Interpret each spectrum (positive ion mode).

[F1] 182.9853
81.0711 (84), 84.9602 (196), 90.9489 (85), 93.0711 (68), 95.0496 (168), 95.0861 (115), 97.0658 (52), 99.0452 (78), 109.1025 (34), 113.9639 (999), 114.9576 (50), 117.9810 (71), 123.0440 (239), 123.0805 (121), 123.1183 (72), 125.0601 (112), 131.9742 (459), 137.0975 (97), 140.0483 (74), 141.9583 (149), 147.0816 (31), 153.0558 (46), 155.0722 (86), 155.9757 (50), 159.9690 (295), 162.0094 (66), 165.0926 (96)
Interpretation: Reads as iron adduct ion (FeC5H7N2O2+). Retention 4.4 min.

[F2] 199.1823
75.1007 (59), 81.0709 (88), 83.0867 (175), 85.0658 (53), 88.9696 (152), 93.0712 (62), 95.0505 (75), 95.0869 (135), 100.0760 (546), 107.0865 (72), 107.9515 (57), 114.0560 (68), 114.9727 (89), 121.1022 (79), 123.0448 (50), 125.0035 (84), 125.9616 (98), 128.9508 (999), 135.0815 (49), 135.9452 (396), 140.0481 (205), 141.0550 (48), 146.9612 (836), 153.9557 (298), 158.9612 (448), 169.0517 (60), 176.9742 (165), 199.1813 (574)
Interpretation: Small ions: 100.0760 C5H10NO+, 85.0658 C5H9O+, 81.0709 C6H9+. Retention 4.4 min.

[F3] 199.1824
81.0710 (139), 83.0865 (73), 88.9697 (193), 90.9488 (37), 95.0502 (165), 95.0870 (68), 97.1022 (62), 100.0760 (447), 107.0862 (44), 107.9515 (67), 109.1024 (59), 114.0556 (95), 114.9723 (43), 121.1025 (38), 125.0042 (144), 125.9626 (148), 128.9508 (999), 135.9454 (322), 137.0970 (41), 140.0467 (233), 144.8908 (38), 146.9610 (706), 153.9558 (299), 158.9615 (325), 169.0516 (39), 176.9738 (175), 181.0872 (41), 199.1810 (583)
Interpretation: Small ions: 100.0760 C5H10NO+, 97.1022 C7H13+, 83.0865 C6H11+, 81.0710 C6H9+. Retention 4.5 min.

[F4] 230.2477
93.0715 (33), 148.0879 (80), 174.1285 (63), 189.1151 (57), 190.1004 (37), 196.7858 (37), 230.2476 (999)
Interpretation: Ion formula probably C14H32NO+. Retention 4.5 min.

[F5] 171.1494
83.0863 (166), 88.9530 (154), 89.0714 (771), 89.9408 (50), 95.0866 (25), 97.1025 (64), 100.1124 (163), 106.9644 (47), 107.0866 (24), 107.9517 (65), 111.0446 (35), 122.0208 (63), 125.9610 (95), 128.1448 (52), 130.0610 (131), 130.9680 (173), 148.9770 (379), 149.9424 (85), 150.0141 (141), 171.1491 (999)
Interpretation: C9H19N2O+; most likely C9H18N2O as [M+H]+. No structure assigned. Retention 4.6 min.

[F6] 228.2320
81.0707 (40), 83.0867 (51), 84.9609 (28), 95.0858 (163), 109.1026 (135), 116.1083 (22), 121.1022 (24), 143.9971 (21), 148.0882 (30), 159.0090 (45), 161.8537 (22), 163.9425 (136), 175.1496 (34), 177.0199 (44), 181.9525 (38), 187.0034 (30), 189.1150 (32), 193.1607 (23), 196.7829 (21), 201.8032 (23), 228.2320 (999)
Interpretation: Ion formula probably C14H30NO+. Retention 4.6 min.

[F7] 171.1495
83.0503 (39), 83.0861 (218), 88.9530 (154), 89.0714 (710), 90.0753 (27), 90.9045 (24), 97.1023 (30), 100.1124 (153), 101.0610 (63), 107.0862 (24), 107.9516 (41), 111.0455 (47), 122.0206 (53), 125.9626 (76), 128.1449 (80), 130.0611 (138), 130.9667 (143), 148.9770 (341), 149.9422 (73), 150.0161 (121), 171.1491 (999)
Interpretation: C9H19N2O+; most likely C9H18N2O as [M+H]+. No structure assigned. Retention 4.7 min.

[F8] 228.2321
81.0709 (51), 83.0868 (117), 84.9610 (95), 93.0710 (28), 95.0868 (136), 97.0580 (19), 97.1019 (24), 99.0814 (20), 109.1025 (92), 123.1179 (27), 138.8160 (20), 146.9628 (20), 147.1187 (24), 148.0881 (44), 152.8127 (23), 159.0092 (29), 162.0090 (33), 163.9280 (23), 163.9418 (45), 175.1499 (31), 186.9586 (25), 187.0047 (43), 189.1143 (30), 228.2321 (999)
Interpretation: Ion formula probably C14H30NO+. Retention 4.7 min.

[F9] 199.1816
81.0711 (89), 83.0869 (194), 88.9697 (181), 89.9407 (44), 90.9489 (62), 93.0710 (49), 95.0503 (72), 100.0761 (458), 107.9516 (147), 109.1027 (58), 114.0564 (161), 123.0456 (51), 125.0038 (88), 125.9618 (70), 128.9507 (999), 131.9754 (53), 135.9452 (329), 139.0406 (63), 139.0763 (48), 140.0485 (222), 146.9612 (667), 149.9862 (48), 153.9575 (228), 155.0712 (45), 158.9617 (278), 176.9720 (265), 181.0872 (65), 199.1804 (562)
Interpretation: Ion formula probably C11H23N2O+. This spectrum alone may not be enough to confirm it. Some main peaks are unassigned, so the spectrum may be mixed. Retention 4.7 min.

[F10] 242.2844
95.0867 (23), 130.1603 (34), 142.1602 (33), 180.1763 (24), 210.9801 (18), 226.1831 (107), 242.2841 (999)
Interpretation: Ion formula probably C16H36N+. Retention 4.7 min.

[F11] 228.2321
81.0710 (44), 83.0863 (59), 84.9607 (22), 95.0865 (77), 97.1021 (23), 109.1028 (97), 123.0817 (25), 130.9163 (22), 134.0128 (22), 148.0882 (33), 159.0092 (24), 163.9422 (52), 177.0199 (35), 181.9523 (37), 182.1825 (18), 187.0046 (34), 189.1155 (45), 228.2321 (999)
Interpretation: Ion formula probably C14H30NO+. This scan alone may not settle the call. Retention 4.7 min.

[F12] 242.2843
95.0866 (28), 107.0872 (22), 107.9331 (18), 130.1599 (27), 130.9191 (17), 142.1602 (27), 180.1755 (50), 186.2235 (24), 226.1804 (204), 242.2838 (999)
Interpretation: Ion formula probably C16H36N+. Retention 4.8 min.

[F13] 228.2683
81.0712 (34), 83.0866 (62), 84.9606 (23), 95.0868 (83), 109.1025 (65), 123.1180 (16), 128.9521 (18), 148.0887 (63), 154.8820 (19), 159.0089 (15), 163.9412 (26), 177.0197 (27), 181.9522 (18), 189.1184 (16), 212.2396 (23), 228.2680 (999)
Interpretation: The ion is C15H34N+. This scan alone may not settle the call. Retention 4.8 min.

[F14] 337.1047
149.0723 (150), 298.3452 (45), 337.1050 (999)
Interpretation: Ion formula probably C18H18NaO5+. Another ion of the same compound would help confirm this. Retention 4.9 min.

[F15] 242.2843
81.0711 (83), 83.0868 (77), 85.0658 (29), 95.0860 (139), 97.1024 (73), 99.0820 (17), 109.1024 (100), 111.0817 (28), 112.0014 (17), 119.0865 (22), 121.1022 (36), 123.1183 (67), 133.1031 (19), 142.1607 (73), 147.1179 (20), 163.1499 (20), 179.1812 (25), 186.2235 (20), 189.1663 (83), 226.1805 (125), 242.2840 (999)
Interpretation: Ion formula probably C16H36N+. Retention 4.9 min.

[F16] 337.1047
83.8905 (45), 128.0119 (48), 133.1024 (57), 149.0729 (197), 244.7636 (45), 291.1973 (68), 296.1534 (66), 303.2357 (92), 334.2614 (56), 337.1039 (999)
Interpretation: Ion formula probably C18H18NaO5+. This scan alone may not settle the call. Retention 4.9 min.

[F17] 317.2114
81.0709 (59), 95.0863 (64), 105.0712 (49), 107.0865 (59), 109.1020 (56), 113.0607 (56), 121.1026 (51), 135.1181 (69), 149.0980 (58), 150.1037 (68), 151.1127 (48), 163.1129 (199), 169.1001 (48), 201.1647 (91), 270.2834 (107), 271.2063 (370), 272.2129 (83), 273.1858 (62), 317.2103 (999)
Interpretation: Ion formula probably C20H29O3+. Retention 5.0 min.
Fragment ions: 317.2103 C20H29O3+ (precursor); 273.1858 C18H25O2+ (C2H4O lost); 271.2063 C19H27O+ (CH2O2 lost); 201.1647 C15H21+ (C5H8O3 lost); 163.1129 C11H15O+ (C9H14O2 lost); 151.1127 C10H15O+ (C10H14O2 lost); 150.1037 C10H14O+•; 135.1181 C10H15+ (C10H14O3 lost); 121.1026 C9H13+ (C11H16O3 lost); 113.0607 C6H9O2+; 109.1020 C8H13+; 107.0865 C8H11+; 105.0712 C8H9+; 95.0863 C7H11+; 81.0709 C6H9+

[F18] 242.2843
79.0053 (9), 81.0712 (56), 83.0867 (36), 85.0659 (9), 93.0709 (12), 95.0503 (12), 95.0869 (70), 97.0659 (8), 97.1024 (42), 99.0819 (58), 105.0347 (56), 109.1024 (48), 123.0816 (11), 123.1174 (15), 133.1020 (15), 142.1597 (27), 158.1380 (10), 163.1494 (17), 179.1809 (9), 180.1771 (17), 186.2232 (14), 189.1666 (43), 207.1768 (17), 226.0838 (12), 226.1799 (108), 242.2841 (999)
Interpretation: Ion formula probably C16H36N+. Retention 5.0 min.

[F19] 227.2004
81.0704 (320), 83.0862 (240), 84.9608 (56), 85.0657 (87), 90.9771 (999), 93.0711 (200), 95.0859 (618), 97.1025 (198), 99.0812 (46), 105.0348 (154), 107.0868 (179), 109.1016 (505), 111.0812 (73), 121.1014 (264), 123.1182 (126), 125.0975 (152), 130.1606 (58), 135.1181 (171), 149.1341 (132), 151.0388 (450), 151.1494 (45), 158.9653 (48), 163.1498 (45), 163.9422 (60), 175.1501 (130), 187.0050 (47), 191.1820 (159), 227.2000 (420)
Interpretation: Ion formula probably C14H27O2+. Another ion of the same compound would help confirm this. Retention 5.1 min.
Fragment ions: 227.2000 C14H27O2+ (precursor); 151.1494 C11H19+ (C3H8O2 lost); 125.0975 C8H13O+ (C6H14O lost); 123.1182 C9H15+ (C5H12O2 lost); 121.1014 C9H13+ (C5H14O2 lost); 111.0812 C7H11O+ (C7H16O lost); 109.1016 C8H13+ (C6H14O2 lost); 107.0868 C8H11+ (C6H16O2 lost); 99.0812 C6H11O+ (C8H16O lost); 97.1025 C7H13+ (C7H14O2 lost); 95.0859 C7H11+ (C7H16O2 lost); 93.0711 C7H9+ (C7H18O2 lost); 85.0657 C5H9O+ (C9H18O lost); 83.0862 C6H11+ (C8H16O2 lost); 81.0704 C6H9+ (C8H18O2 lost)

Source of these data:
Organism or sample type: Homo sapiens
Instrument: Q Exactive
Study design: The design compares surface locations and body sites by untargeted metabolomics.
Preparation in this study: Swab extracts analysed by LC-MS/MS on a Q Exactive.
Run details: material: skin swab
Study: MS Human habitat Group 3
